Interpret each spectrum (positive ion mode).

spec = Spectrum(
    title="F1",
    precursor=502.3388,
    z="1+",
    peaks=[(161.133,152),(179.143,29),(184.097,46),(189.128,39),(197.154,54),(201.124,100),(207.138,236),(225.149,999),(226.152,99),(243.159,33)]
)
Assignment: Low-mass fragments fit 161.133 C12H17+. Formula: undetermined. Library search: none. RT = 3.2 min

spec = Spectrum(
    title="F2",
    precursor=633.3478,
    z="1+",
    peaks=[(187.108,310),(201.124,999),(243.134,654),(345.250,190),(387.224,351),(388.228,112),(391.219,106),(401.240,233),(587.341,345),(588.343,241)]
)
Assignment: Formula: undetermined. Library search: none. RT = 2.7 min

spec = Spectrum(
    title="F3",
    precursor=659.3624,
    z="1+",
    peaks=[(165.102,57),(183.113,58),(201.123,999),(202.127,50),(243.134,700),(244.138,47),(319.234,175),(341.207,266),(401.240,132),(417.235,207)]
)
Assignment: Low-mass fragments fit 165.102 C9H13N2O+. Ranked ion formulas (unconfirmed): C29H51N6O11+ (93% of fragment height). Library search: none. RT = 3.0 min

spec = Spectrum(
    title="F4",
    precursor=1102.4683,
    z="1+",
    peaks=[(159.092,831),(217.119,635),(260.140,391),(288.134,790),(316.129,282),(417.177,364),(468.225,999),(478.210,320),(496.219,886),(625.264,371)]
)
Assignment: Low-mass fragments fit 159.092 C10H11N2+. Formula: undetermined. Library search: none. RT = 2.4 min

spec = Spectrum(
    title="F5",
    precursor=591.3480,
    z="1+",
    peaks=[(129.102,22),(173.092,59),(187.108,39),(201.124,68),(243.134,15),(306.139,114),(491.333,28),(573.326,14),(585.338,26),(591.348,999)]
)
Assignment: Ion C27H48N6NaO7+, likely [M+Na]+ of C27H48N6O7; structure open. Another ion of the same compound would help confirm this. Estimated probability 0.87. RT = 2.6 min.
Peak formulas, by exact mass: 129.102 C6H13N2O+ | 173.092 C7H13N2O3+ | 187.108 C8H15N2O3+ | 243.134 C11H19N2O4+ | 306.139 C8H21N5NaO6+ | 491.333 C23H44N6NaO4+ | 591.348 C27H48N6NaO7+ (precursor)

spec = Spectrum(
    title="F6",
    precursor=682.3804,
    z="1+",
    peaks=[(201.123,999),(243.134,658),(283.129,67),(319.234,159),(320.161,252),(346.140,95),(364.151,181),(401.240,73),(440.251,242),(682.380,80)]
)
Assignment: Formula: undetermined. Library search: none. RT = 3.3 min

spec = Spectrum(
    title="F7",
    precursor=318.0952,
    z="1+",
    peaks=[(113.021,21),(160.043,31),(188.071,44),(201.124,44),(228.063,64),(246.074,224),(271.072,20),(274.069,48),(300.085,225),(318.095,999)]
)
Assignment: Ion C14H17NNaO6+, likely [M+Na]+ of C14H17NO6; structure open. Estimated probability 0.83. RT = 3.1 min.
Peak formulas, by exact mass: 113.021 C3H6NaO3+ | 188.071 C11H10NO2+ | 228.063 C11H11NNaO3+ (C3H6O3 lost) | 246.074 C11H13NNaO4+ (C3H4O2 lost) | 274.069 C12H13NNaO5+ (C2H4O lost) | 300.085 C14H15NNaO5+ (H2O lost) | 318.095 C14H17NNaO6+ (precursor)

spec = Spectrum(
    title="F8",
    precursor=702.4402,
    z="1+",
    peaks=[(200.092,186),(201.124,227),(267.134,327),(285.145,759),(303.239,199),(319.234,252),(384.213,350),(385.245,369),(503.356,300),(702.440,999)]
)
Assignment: Formula: undetermined. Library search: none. RT = 2.4 min

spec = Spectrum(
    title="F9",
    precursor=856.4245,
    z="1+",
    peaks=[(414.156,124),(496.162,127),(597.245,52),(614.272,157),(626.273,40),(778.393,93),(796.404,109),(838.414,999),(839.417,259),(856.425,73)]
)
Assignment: Losses from the precursor: H2O to 838.414, C2H4O2 to 796.404. Formula: undetermined. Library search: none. RT = 3.3 min

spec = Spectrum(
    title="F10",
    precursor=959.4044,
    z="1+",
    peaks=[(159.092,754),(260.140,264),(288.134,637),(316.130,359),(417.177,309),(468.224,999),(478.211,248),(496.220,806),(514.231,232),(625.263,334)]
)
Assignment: Low-mass fragments fit 159.092 C10H11N2+. Formula: undetermined. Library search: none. RT = 2.4 min

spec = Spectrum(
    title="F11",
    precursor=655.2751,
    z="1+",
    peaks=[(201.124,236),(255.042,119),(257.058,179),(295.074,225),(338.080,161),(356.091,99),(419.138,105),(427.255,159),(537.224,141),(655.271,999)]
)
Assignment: Formula: undetermined. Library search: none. RT = 3.0 min

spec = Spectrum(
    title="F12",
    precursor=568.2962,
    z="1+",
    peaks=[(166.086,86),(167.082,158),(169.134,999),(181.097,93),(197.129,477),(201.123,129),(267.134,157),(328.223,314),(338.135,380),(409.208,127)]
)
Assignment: Ion C26H42N5O9+, likely [M+H]+ of C26H41N5O9; structure open. Likely class: Polypeptides. Estimated probability 0.77. RT = 3.1 min.
Peak formulas, by exact mass: 166.086 C9H12NO2+ | 167.082 C8H11N2O2+ | 169.134 C9H17N2O+ | 181.097 C9H13N2O2+ | 197.129 C10H17N2O2+ | 267.134 C13H19N2O4+ | 328.223 C16H30N3O4+ | 338.135 C15H20N3O6+ | 409.208 C19H29N4O6+

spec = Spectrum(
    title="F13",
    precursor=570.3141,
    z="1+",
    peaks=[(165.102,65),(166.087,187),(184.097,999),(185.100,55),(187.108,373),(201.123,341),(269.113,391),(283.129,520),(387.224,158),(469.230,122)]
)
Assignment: Low-mass fragments fit 166.087 C9H12NO2+, 165.102 C9H13N2O+. Ranked ion formulas (unconfirmed): C26H44N5O9+ (97% of fragment height). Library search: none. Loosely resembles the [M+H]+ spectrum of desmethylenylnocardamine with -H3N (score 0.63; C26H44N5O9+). RT = 2.9 min

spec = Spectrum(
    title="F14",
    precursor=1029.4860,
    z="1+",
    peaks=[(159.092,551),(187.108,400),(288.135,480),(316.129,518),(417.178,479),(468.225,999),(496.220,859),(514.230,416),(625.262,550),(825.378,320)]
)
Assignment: Low-mass fragments fit 159.092 C10H11N2+. Formula: undetermined. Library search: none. RT = 3.0 min

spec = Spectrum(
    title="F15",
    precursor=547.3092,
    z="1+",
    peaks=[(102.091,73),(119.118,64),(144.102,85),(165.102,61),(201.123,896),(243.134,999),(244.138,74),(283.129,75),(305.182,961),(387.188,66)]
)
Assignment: Low-mass fragments fit 165.102 C9H13N2O+, 144.102 C7H14NO2+, 119.118 C5H15N2O+, 102.091 C5H12NO+. Ranked ion formulas (unconfirmed): C23H43N6O9+ (92% of fragment height). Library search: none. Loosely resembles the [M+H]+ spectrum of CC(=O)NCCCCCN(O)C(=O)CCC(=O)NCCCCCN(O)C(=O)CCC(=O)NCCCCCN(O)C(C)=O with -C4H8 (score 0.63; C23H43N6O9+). RT = 2.8 min

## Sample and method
Source: Streptomyces sp.
MS platform: Q Exactive
Preparation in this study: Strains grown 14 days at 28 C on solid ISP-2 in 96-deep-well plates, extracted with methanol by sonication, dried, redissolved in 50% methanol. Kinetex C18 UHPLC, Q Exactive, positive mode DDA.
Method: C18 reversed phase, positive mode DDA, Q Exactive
Medium: ISP-2 agar
Time: 14 days
Material: culture extract
Extract: methanol
Project: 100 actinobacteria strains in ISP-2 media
